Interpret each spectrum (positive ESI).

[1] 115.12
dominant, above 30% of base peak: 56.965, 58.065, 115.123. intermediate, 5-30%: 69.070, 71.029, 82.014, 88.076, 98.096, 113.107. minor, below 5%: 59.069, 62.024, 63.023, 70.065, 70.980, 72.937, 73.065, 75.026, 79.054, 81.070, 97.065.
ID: The ion at 58.065 would be the monomer if this is a proton-bound dimer. No formula scored well. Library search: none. It comes off at 52 s.

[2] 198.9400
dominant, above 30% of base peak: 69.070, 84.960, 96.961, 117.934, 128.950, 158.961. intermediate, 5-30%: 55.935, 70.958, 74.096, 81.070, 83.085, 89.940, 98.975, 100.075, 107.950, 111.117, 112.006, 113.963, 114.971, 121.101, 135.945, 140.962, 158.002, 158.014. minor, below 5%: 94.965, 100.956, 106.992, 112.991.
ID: No formula scored well. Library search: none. It comes off at 53 s.

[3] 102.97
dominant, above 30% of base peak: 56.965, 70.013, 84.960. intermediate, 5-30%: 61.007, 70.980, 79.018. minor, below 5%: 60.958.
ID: No formula scored well. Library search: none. It comes off at 54 s.

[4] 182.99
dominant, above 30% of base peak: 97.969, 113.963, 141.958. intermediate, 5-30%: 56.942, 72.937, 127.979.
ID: Reads as inorganic or metal-containing ion. It comes off at 54 s.

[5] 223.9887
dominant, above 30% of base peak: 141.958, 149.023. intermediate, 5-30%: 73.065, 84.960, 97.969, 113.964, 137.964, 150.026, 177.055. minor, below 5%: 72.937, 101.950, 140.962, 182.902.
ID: Reads as inorganic or metal-containing ion. It comes off at 54 s.

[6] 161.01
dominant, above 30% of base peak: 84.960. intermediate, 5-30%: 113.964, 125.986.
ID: Reads as inorganic or metal-containing ion. It comes off at 54 s.

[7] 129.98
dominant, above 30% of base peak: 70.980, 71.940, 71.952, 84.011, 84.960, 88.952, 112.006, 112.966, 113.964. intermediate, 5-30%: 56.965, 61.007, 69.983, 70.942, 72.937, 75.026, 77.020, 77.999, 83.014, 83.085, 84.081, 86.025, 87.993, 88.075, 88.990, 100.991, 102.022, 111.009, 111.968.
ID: No formula scored well. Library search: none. It comes off at 55 s.

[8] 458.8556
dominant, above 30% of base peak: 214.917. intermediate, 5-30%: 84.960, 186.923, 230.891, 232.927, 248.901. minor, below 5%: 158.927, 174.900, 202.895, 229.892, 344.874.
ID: Reads as inorganic or metal-containing ion. It comes off at 55 s.

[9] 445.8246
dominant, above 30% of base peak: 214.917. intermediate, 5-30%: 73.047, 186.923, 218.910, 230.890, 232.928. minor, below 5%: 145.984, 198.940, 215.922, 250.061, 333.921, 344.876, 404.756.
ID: Reads as inorganic or metal-containing ion. It comes off at 55 s.

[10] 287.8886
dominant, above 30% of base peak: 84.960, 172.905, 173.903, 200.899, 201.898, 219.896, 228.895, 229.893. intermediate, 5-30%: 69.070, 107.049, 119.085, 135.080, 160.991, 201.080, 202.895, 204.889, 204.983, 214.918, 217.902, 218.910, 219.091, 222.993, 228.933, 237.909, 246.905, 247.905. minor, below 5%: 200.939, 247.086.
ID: Reads as inorganic or metal-containing ion. It comes off at 56 s.

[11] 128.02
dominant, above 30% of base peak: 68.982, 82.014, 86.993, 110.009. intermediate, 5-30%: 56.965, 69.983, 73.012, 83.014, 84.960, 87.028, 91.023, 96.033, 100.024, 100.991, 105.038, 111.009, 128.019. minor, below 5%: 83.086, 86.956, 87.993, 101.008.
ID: Probably not a sample metabolite as such: magnesium adduct ion, MgC3H6NO3+. It comes off at 56 s.

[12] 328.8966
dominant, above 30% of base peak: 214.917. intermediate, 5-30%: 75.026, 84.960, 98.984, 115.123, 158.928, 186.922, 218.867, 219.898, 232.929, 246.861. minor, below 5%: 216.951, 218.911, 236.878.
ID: Reads as inorganic or metal-containing ion. It comes off at 56 s.

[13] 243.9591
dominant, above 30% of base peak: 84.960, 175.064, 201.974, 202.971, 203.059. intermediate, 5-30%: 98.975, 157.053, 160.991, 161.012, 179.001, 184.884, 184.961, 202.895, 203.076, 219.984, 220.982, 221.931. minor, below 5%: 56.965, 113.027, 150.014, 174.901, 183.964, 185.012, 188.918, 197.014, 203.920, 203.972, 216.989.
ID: Reads as inorganic or metal-containing ion. A better scan would help confirm this. It comes off at 57 s.

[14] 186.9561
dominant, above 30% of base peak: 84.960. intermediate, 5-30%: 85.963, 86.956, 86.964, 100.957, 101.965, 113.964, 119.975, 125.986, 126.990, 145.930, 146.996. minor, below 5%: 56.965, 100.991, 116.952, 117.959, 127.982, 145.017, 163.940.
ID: Reads as inorganic or metal-containing ion. A better scan would help confirm this. It comes off at 57 s.

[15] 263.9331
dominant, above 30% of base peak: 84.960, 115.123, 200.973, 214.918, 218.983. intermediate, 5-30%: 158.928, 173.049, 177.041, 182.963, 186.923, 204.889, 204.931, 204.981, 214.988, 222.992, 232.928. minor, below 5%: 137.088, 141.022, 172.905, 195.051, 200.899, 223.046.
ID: Reads as inorganic or metal-containing ion. It comes off at 58 s.

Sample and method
The study covers: Bacteria, Fungi
Instrument: Q Exactive Plus
Sample metadata: extract: ethanol swab extract; material: surface swab extract (ethanol) of wetted wood coupon; method: reverse phase LC-MS/MS, Q Exactive Plus
Title: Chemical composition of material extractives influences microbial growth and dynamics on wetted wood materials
